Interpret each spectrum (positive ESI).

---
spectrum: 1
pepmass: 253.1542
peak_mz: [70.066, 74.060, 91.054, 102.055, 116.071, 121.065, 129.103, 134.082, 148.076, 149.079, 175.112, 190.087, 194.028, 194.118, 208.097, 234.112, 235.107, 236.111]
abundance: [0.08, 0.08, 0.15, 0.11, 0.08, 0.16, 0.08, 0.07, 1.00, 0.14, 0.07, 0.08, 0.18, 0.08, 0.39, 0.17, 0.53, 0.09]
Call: Mass differences fit C2H7N to 208.097. Ion formula probably C13H21N2O3+.

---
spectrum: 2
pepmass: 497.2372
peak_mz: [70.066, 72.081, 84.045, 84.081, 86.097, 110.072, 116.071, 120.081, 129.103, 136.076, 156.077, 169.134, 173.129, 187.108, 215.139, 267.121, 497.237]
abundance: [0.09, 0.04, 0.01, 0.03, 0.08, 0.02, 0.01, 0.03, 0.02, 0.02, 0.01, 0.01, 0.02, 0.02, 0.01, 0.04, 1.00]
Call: Small ions: 120.081 C8H10N+, 86.097 C5H12N+, 84.081 C5H10N+, 72.081 C4H10N+, 70.066 C4H8N+.

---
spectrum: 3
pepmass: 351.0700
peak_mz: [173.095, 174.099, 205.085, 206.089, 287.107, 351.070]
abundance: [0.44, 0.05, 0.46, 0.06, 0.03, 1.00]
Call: Unassigned.

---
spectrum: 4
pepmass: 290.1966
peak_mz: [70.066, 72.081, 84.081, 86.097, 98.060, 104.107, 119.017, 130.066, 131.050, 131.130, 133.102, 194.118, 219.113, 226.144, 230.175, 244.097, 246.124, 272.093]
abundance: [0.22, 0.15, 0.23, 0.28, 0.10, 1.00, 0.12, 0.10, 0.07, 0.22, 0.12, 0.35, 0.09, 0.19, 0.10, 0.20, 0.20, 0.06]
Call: Mass differences fit C2H4O2 to 230.175. Ion formula probably C14H28NO5+.

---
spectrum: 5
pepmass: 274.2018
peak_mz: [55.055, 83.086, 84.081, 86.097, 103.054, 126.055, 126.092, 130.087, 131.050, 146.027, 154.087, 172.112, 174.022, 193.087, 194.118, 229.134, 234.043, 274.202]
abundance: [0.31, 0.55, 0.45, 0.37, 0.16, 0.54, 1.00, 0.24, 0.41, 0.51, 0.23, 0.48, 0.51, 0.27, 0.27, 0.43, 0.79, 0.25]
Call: Ion formula probably C14H28NO4+. The call may need more than this one scan.

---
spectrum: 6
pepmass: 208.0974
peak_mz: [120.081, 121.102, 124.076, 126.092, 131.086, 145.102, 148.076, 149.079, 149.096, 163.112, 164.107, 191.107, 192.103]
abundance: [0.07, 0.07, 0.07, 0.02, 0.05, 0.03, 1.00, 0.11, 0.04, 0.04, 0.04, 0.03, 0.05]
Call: Mass differences fit C2H4O2 to 148.076. Likely formula C11H13NO3 ([M+H]+, ion C11H14NO3+).

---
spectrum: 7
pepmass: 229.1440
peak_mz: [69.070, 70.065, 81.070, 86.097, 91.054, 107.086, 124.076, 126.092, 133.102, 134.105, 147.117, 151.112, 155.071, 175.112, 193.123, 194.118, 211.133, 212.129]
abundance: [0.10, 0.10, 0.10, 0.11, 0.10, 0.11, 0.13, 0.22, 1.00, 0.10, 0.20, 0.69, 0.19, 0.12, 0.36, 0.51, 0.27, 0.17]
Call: Mass differences fit H2O to 211.133, 2 H2O to 193.123, 3 H2O to 175.112. Small ions: 155.071 C8H11O3+, 151.112 C10H15O+, 107.086 C8H11+, 86.097 C5H12N+, 69.070 C5H9+.

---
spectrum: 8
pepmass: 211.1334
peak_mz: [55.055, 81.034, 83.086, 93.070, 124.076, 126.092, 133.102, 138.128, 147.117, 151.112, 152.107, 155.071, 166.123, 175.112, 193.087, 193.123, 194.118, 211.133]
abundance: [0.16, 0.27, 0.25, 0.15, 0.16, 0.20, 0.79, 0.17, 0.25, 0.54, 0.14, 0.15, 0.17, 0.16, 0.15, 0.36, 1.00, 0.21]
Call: Mass differences fit H2O to 193.123, 2 H2O to 175.112, C2H4O2 to 151.112, CH2O2 + H2O to 147.117. Likely formula C12H18O3 ([M+H]+, ion C12H19O3+).
Possible structures for C12H18O3 [M+H]+ (probability): 0.34 Jasmonic acid, CCC=CCC1C(=O)CCC1CC(=O)O; 0.05 Botryosphaerinone, CCC=CCC1CC(=O)CC1CC(=O)O; 0.61 other

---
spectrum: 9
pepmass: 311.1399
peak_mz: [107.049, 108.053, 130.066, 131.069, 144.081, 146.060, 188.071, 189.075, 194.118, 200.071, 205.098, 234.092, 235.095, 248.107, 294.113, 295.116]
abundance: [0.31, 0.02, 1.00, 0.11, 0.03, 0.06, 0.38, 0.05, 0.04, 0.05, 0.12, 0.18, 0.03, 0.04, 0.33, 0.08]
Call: Mass differences fit NH3 to 294.113. Tentatively O=C(O)C(Cc1c[nH]c2ccccc12)NCc1ccc(O)cc1 or a related isomer (C18H18N2O3, [M+H]+).
Possible structures for C18H18N2O3 [M+H]+ (probability): 0.31 O=C(O)C(Cc1c[nH]c2ccccc12)NCc1ccc(O)cc1; 0.69 other

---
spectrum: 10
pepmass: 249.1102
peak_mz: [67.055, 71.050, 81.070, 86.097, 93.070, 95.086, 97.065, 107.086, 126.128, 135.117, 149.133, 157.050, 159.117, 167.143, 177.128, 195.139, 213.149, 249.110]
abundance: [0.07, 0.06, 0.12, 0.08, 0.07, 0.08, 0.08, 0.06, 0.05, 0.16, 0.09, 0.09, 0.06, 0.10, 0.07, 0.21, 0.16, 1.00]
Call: Small ions: 157.050 C7H9O4+, 149.133 C11H17+, 135.117 C10H15+, 86.097 C5H12N+, 81.070 C6H9+.

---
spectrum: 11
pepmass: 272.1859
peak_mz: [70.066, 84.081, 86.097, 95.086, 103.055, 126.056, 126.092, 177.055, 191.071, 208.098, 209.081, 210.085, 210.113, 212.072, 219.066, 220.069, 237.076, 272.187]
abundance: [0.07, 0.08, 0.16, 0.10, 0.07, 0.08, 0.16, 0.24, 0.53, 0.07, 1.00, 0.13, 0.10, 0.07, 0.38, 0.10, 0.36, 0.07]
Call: Small ions: 126.092 C7H12NO+, 126.056 C6H8NO2+, 95.086 C7H11+, 86.097 C5H12N+, 84.081 C5H10N+.

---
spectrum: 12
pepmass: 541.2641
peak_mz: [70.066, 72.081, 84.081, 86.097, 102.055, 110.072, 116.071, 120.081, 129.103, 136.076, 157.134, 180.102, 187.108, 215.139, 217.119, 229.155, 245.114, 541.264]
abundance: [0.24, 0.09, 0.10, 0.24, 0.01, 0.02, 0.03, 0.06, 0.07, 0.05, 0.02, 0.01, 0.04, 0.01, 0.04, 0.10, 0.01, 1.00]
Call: Small ions: 129.103 C6H13N2O+, 86.097 C5H12N+, 84.081 C5H10N+, 72.081 C4H10N+, 70.066 C4H8N+. Tentative formulas, best first: C26H38N4NaO7+ 0.19.

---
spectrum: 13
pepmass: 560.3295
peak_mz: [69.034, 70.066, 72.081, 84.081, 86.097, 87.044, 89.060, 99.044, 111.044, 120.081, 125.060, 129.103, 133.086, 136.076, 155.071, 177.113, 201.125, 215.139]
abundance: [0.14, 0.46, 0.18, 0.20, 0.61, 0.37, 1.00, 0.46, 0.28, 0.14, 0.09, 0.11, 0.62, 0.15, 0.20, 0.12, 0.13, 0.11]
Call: Ion formula probably C25H46N5O9+. The call may need more than this one scan.

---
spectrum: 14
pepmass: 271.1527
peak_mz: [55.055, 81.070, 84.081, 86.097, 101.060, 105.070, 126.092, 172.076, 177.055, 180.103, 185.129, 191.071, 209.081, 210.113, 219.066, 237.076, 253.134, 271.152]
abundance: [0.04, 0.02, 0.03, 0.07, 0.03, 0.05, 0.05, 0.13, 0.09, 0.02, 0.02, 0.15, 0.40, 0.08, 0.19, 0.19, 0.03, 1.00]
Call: Small ions: 126.092 C7H12NO+, 105.070 C8H9+, 101.060 C5H9O2+, 86.097 C5H12N+, 55.055 C4H7+.

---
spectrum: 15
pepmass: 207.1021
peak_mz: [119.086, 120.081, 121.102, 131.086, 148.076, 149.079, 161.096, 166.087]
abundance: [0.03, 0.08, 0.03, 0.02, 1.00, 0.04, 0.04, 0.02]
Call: Composition C12H15O3+; not identified further. Another ion of the same compound would help confirm this. Much of the strong signal is not assigned to this ion.

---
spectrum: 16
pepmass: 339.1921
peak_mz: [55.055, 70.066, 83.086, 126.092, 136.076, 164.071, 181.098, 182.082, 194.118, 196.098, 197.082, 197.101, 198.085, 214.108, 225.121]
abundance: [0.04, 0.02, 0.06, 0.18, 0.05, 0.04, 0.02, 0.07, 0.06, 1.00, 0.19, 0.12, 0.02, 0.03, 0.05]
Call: Small ions: 126.092 C7H12NO+, 83.086 C6H11+. Tentative formulas, best first: C17H27N2O5+ 0.46.

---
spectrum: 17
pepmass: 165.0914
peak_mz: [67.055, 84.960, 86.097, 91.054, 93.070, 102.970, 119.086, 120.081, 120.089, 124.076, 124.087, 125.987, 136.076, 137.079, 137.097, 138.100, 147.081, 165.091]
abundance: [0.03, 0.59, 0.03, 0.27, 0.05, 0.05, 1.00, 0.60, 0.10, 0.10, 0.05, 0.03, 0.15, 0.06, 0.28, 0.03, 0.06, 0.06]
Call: Mass differences fit CO to 137.097, CH2O2 to 119.086. Small ions: 137.097 C9H13O+, 136.076 C8H10NO+, 120.081 C8H10N+, 119.086 C9H11+, 91.054 C7H7+.

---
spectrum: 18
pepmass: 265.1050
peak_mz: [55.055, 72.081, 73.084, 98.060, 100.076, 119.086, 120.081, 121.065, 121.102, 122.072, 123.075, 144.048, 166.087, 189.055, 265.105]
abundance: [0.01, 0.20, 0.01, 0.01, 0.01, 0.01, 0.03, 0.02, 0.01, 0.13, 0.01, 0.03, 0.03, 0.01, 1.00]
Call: Small ions: 122.072 C6H8N3+, 121.065 C8H9O+, 120.081 C8H10N+, 72.081 C4H10N+, 55.055 C4H7+. Tentative formulas, best first: C10H13N6O3+ 0.64. Top candidate: [M+H]+ of C10H12N6O3.

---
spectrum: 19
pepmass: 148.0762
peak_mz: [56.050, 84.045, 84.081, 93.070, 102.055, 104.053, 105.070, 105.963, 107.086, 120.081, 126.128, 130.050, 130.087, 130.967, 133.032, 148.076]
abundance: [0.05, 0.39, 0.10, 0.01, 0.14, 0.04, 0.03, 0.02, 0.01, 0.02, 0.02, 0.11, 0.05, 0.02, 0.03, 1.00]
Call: Ion formula probably C9H10NO+. May be an in-source fragment.

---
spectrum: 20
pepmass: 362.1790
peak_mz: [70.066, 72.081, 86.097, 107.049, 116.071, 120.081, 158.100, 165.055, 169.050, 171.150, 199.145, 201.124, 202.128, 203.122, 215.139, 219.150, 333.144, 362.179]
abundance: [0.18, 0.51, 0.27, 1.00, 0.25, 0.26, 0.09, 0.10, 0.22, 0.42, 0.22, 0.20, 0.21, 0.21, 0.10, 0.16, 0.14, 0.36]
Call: Small ions: 171.150 C9H19N2O+, 120.081 C8H10N+, 107.049 C7H7O+, 86.097 C5H12N+, 72.081 C4H10N+.

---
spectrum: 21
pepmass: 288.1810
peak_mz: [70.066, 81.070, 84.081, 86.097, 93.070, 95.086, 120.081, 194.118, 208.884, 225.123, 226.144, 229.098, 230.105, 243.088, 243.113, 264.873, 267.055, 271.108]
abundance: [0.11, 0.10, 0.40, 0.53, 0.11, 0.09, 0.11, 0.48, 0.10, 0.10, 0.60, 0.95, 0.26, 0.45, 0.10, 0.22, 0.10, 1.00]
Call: Small ions: 93.070 C7H9+, 86.097 C5H12N+, 84.081 C5H10N+, 81.070 C6H9+, 70.066 C4H8N+.

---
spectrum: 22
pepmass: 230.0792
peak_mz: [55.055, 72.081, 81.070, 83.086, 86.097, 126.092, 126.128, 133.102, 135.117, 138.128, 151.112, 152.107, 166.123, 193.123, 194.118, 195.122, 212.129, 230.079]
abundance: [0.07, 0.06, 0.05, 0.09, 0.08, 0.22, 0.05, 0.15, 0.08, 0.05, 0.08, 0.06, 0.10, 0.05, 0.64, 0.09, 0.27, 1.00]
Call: Composition C11H13NNaO3+; not identified further. Another ion of the same compound would help confirm this.

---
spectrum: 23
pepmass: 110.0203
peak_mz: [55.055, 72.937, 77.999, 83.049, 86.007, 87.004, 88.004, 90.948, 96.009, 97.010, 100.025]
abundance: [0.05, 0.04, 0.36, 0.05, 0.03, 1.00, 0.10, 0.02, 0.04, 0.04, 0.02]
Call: Likely magnesium adduct ion: MgC2H4N3O+.

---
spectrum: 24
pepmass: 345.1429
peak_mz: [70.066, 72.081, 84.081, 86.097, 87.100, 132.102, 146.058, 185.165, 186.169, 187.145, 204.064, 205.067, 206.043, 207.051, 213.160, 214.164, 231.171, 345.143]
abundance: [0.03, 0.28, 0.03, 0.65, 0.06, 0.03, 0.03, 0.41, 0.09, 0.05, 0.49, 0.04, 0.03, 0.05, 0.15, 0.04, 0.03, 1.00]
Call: Small ions: 132.102 C6H14NO2+, 86.097 C5H12N+, 72.081 C4H10N+, 70.066 C4H8N+. Tentative formulas, best first: C16H22N2NaO5+ 0.16.

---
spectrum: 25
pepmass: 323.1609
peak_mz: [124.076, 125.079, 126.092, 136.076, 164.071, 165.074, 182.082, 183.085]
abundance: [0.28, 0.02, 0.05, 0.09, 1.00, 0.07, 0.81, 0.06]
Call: Ion formula probably C16H23N2O5+.
